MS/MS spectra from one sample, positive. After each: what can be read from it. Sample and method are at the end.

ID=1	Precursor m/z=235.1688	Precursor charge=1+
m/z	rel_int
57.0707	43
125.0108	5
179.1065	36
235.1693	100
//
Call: Ion C15H23O2+, likely [M+H]+ of C15H22O2; structure open. Estimated probability 0.76. RT = 8.0 min.
Chance of each structure for C15H22O2 [M+H]+: 3,5-Ditert-butyl-4-hydroxybenzaldehyde, CC(C)(C)c1cc(C=O)cc(C(C)(C)C)c1O, p=41% | 3,5-Di-tert-butylsalicylaldehyde, CC(C)(C)c1cc(C=O)c(O)c(C(C)(C)C)c1, p=5% | something else, p=54%

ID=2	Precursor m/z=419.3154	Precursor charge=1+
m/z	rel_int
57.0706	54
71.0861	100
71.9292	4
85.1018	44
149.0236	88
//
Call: Ion C26H43O4+, likely [M+H]+ of C26H42O4; structure open. Likely class: Benzene and substituted derivatives. Estimated probability 0.98. RT = 8.0 min.
Chance of each structure for C26H42O4 [M+H]+: Diisononyl phthalate, CC(C)CCCCCCOC(=O)c1ccccc1C(=O)OCCCCCCC(C)C, p=30% | Bis(3,5,5-trimethylhexyl) phthalate, CC(CCOC(=O)c1ccccc1C(=O)OCCC(C)CC(C)(C)C)CC(C)(C)C, p=5% | bis(2,4-dimethylheptyl) benzene-1,2-dicarboxylate, CCCC(C)CC(C)COC(=O)c1ccccc1C(=O)OCC(C)CC(C)CCC, p=3% | something else, p=62%

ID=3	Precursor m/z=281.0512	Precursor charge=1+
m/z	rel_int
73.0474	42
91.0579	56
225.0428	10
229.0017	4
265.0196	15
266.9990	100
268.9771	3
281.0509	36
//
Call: Likely siloxane background ion. Estimated probability 0.95. RT = 8.1 min

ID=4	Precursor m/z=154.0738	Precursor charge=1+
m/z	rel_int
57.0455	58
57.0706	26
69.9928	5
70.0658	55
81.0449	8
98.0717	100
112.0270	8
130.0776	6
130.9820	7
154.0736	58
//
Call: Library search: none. No confident formula. Small ions: 98.0717 C4H8N3+, 81.0449 C4H5N2+. RT = 8.1 min

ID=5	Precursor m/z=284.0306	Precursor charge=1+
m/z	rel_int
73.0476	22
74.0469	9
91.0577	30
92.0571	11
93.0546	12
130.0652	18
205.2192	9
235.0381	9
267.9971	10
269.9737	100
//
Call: Likely inorganic or metal-containing ion. This scan alone may not settle the call. Estimated probability 0.74. RT = 8.1 min

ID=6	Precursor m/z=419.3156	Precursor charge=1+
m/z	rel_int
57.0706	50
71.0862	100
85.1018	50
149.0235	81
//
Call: Ion C26H43O4+, likely [M+H]+ of C26H42O4; structure open. Likely class: Benzene and substituted derivatives. Estimated probability 0.98. RT = 8.1 min.
Chance of each structure for C26H42O4 [M+H]+: Diisononyl phthalate, CC(C)CCCCCCOC(=O)c1ccccc1C(=O)OCCCCCCC(C)C, p=30% | Bis(3,5,5-trimethylhexyl) phthalate, CC(CCOC(=O)c1ccccc1C(=O)OCCC(C)CC(C)(C)C)CC(C)(C)C, p=5% | bis(2,4-dimethylheptyl) benzene-1,2-dicarboxylate, CCCC(C)CC(C)COC(=O)c1ccccc1C(=O)OCC(C)CC(C)CCC, p=3% | something else, p=62%

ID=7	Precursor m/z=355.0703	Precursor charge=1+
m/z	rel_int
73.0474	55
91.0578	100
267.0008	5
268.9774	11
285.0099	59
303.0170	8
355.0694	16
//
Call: Likely siloxane background ion. Estimated probability 0.95. RT = 8.1 min

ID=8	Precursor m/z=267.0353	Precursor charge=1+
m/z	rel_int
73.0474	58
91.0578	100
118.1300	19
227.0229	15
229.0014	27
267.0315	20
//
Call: Likely metal adduct ion. This scan alone may not settle the call. Estimated probability 0.95. RT = 8.1 min

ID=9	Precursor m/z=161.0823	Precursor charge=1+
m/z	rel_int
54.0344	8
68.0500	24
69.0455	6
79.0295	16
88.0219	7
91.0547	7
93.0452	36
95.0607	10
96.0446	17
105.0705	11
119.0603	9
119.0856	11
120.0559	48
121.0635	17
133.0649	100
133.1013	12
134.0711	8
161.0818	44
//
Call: The ion is C8H9N4+. RT = 8.2 min

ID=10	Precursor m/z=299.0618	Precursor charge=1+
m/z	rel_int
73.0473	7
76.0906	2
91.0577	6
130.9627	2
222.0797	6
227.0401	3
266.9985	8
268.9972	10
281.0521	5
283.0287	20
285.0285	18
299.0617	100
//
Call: Likely metal adduct ion. Estimated probability 0.52. RT = 8.2 min

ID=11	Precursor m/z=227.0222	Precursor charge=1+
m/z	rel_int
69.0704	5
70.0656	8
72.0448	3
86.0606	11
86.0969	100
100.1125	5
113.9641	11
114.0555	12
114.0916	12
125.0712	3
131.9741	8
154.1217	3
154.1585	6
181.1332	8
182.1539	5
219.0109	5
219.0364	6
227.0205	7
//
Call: Likely inorganic or metal-containing ion. This scan alone may not settle the call. Estimated probability 0.78. RT = 8.2 min

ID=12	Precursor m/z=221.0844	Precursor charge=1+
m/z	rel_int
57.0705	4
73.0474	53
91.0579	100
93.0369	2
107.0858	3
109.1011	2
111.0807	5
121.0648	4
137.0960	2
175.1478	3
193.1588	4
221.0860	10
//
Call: Likely metal adduct ion. This scan alone may not settle the call. Estimated probability 0.95. RT = 8.2 min

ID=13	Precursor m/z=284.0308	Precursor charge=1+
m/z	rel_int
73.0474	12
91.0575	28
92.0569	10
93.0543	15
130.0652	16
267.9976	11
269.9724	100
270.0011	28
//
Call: Likely inorganic or metal-containing ion. This scan alone may not settle the call. Estimated probability 0.66. RT = 8.2 min

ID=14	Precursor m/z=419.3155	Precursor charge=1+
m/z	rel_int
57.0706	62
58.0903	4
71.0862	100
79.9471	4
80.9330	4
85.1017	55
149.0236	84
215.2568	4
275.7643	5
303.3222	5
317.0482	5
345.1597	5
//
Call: Ion C26H43O4+, likely [M+H]+ of C26H42O4; structure open. Likely class: Benzene and substituted derivatives. Estimated probability 0.97. RT = 8.2 min.
Chance of each structure for C26H42O4 [M+H]+: Diisononyl phthalate, CC(C)CCCCCCOC(=O)c1ccccc1C(=O)OCCCCCCC(C)C, p=30% | Bis(3,5,5-trimethylhexyl) phthalate, CC(CCOC(=O)c1ccccc1C(=O)OCCC(C)CC(C)(C)C)CC(C)(C)C, p=5% | bis(2,4-dimethylheptyl) benzene-1,2-dicarboxylate, CCCC(C)CC(C)COC(=O)c1ccccc1C(=O)OCC(C)CC(C)CCC, p=3% | something else, p=62%

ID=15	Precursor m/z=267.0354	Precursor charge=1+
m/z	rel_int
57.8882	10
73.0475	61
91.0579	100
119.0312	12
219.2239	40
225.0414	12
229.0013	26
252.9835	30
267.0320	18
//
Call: Likely metal adduct ion. This scan alone may not settle the call. Estimated probability 0.95. RT = 8.2 min

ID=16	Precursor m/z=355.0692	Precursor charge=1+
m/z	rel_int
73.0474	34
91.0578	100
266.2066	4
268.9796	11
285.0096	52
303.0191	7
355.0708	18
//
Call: Likely siloxane background ion. Estimated probability 0.95. RT = 8.2 min

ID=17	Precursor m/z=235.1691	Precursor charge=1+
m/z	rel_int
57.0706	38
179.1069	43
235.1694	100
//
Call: Tentatively 3,5-Ditert-butyl-4-hydroxybenzaldehyde, CC(C)(C)c1cc(C=O)cc(C(C)(C)C)c1O (C15H22O2, [M+H]+). Estimated probability 0.59. RT = 8.2 min.
Chance of each structure for C15H22O2 [M+H]+: 3,5-Ditert-butyl-4-hydroxybenzaldehyde, CC(C)(C)c1cc(C=O)cc(C(C)(C)C)c1O, p=59% | 3,5-Di-tert-butylsalicylaldehyde, CC(C)(C)c1cc(C=O)c(O)c(C(C)(C)C)c1, p=6% | something else, p=35%

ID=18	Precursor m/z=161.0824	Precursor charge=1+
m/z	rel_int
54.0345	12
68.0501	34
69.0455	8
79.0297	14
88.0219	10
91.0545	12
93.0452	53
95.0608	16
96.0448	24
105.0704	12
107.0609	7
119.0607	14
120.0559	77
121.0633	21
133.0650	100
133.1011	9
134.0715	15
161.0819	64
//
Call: The ion is C8H9N4+. Estimated probability 1.00. RT = 8.2 min

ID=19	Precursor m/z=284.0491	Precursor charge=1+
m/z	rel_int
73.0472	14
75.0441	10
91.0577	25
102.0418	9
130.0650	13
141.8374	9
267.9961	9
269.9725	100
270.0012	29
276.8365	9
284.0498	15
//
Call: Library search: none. No confident formula. Small ions: 130.0650 C9H8N+, 75.0441 C3H7O2+. RT = 8.2 min

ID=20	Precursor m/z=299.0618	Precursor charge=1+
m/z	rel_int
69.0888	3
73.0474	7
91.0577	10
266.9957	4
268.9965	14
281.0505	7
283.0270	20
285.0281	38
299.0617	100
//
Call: Likely metal adduct ion. Estimated probability 0.52. RT = 8.3 min

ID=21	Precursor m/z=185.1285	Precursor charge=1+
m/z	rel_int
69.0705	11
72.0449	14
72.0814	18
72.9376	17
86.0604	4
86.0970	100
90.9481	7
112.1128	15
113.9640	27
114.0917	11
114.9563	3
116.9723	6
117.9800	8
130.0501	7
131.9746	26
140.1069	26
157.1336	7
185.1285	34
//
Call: Ion C9H17N2O2+, likely [M+H]+ of C9H16N2O2; structure open. Likely class: Carboxylic acids and derivatives. Estimated probability 0.71. RT = 8.3 min.
Chance of each structure for C9H16N2O2 [M+H]+: 3-[(2S)-Butan-2-yl]-6-methylpiperazine-2,5-dione, CCC(C)C1NC(=O)C(C)NC1=O, p=7% | 3-methyl-6-(2-methylpropyl)piperazine-2,5-dione, CC(C)CC1NC(=O)C(C)NC1=O, p=6% | something else, p=87%

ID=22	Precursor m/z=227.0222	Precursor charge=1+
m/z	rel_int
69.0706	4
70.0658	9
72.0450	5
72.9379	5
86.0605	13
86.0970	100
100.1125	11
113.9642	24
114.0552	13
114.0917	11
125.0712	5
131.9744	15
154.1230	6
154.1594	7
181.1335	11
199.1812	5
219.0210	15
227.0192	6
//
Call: Likely inorganic or metal-containing ion. This scan alone may not settle the call. Estimated probability 0.78. RT = 8.3 min

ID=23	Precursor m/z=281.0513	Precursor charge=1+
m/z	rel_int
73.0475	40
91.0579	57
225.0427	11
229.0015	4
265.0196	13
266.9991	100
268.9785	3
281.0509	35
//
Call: Likely siloxane background ion. Estimated probability 0.95. RT = 8.3 min

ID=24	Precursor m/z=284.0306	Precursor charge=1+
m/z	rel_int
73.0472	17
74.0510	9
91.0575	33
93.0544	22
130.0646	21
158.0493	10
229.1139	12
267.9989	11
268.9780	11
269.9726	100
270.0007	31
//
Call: Likely inorganic or metal-containing ion. This scan alone may not settle the call. Estimated probability 0.59. RT = 8.3 min

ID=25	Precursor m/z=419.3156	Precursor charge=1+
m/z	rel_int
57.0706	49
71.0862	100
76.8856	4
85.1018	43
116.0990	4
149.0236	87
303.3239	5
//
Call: Ion C26H43O4+, likely [M+H]+ of C26H42O4; structure open. Likely class: Benzene and substituted derivatives. Estimated probability 0.98. RT = 8.3 min.
Chance of each structure for C26H42O4 [M+H]+: Diisononyl phthalate, CC(C)CCCCCCOC(=O)c1ccccc1C(=O)OCCCCCCC(C)C, p=30% | Bis(3,5,5-trimethylhexyl) phthalate, CC(CCOC(=O)c1ccccc1C(=O)OCCC(C)CC(C)(C)C)CC(C)(C)C, p=5% | bis(2,4-dimethylheptyl) benzene-1,2-dicarboxylate, CCCC(C)CC(C)COC(=O)c1ccccc1C(=O)OCC(C)CC(C)CCC, p=3% | something else, p=62%

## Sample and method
Source: Bacillus subtilis
Sample metadata: treatment: untreated control
Study: ChemProp2-Xenobiotic Metabolism
Accession: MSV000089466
